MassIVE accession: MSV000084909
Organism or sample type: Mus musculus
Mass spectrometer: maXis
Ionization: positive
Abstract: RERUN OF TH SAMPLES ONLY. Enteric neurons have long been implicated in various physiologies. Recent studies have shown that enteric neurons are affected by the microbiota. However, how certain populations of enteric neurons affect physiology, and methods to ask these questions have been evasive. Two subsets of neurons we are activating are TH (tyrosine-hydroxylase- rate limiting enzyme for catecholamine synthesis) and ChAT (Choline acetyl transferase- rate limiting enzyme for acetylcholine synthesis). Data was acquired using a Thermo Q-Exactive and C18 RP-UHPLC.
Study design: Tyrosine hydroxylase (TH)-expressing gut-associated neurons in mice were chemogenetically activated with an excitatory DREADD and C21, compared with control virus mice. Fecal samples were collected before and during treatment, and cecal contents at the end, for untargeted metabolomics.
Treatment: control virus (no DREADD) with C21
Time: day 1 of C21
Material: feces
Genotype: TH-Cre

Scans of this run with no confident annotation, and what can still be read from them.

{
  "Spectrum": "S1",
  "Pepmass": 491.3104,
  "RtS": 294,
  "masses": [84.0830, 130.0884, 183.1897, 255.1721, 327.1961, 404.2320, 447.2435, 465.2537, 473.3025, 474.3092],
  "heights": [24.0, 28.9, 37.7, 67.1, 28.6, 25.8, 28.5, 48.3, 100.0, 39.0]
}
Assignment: Mass differences fit H2O to 473.3025. Low-mass fragments fit 84.0830 C5H10N+. Commonly read as 84.0830 (lysine or pipecolate immonium), though other structures fit. No confident formula. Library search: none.

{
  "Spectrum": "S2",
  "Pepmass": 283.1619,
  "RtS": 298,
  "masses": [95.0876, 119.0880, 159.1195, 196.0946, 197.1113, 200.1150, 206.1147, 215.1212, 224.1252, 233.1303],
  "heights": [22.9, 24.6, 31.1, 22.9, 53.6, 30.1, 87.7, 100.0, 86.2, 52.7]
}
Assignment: Low-mass fragments fit 95.0876 C7H11+. No confident formula. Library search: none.

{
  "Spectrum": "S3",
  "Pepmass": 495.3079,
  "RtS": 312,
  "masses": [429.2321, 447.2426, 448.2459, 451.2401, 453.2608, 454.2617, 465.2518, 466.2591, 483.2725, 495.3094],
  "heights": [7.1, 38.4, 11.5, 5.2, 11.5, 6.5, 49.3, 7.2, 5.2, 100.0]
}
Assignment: Composition C29H44NaO5+; not identified further. This ion alone may not settle the call.

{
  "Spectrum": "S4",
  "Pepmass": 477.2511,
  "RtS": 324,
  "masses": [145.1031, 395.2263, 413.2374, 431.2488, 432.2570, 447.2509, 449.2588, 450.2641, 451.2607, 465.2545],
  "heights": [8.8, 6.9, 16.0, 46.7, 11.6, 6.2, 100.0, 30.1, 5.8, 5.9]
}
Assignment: Mass differences fit CO to 449.2588, CH2O2 to 431.2488, CH2O2 + H2O to 413.2374. No confident formula. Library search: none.

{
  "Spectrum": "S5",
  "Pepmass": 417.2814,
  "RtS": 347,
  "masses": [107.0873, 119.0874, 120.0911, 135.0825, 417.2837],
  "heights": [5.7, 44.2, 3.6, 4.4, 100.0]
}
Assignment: Low-mass fragments fit 119.0874 C9H11+, 107.0873 C8H11+. No confident formula. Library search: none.

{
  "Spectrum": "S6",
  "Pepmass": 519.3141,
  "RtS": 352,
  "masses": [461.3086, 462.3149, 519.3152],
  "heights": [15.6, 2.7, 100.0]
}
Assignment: Best ion formula, uncertain: C24H48NaO10+. A better scan would help confirm this.

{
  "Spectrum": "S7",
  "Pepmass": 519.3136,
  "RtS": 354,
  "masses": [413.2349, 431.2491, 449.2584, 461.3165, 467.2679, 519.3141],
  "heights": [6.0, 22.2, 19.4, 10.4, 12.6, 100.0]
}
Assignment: Best ion formula, uncertain: C24H48NaO10+. A better scan would help confirm this.

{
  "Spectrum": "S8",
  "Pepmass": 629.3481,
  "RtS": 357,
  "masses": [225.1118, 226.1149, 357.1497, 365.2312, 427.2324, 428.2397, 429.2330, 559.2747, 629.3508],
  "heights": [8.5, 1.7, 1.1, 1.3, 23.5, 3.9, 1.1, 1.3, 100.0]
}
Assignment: Best ion formula, uncertain: C30H54NaO12+.
Peak assignments: 629.3508 = C30H54NaO12+ (precursor); 559.2747 = C25H44NaO12+ (loss of C5H10); 427.2324 = C20H36NaO8+; 365.2312 = C19H34NaO5+; 225.1118 = C10H18NaO4+

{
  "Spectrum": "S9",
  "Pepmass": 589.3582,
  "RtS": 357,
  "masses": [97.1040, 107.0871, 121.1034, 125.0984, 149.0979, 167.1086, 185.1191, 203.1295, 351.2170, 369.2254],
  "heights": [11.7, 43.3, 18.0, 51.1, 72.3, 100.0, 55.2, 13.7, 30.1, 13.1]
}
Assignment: Low-mass fragments fit 121.1034 C9H13+, 107.0871 C8H11+, 97.1040 C7H13+. No confident formula. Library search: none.

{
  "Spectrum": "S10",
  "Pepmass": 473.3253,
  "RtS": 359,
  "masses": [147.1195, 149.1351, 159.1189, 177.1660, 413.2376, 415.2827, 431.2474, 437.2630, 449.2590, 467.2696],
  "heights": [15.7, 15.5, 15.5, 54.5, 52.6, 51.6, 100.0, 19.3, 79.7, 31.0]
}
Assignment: Best ion formula, uncertain: C29H45O5+. A better scan would help confirm this. Some main peaks are unassigned, so the spectrum may be mixed.

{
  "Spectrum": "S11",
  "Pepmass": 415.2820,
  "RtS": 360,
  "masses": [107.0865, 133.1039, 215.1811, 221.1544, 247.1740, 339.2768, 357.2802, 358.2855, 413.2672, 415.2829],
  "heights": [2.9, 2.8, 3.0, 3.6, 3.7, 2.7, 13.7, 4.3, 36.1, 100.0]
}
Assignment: Composition C24H40NaO4+; not identified further.

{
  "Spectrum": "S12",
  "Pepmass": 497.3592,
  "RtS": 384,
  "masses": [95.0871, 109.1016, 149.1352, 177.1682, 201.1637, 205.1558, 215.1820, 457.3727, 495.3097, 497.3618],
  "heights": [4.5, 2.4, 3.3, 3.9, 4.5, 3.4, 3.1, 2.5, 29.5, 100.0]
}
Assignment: Low-mass fragments fit 149.1352 C11H17+, 95.0871 C7H11+. No confident formula. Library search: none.

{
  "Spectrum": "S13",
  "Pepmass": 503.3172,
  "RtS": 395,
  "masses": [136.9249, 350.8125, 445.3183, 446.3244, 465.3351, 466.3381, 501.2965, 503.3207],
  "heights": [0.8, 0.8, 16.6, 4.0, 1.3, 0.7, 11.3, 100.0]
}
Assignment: Likely formula C24H48O9 ([M+Na]+, ion C24H48NaO9+). A better scan would help confirm this.
Candidates for C24H48O9 [M+Na]+, with the chance of each: CCCCCCCCCCOCCOCCOCCOCCOCCOCCOCC(=O)O (33%); not listed (67%)

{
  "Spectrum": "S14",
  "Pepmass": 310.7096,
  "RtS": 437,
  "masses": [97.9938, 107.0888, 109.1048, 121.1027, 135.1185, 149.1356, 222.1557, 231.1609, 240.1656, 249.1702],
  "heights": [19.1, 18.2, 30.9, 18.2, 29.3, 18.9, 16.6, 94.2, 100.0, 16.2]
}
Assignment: No confident formula. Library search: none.

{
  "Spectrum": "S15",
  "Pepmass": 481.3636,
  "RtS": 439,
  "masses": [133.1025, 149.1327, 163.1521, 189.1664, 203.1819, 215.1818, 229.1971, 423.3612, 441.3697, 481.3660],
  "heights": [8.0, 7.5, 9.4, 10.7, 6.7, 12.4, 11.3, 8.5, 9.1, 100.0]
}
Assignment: Likely formula C30H50O3 ([M+Na]+, ion C30H50NaO3+). A better scan would help confirm this.
Peak assignments: 481.3660 = C30H50NaO3+ (precursor); 423.3612 = C28H48NaO+ (loss of C2H2O2); 203.1819 = C15H23+; 189.1664 = C14H21+; 133.1025 = C10H13+
